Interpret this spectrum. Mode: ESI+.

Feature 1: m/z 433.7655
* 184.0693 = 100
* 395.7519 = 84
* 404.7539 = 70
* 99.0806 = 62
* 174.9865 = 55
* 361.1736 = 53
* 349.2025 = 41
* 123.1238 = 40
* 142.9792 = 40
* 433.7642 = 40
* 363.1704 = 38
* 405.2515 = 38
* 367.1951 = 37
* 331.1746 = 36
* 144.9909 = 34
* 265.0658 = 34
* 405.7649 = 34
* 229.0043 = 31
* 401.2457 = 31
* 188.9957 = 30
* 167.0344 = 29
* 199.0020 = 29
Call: Fragments with one fitting formula: 99.0806 C6H11O+. Formula: undetermined. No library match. RT 11.6 min.

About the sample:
Species: Mus musculus
MS platform: maXis
Treatment: control with PIC
Material: small intestine
Title: CalTech murine model autism study
MassIVE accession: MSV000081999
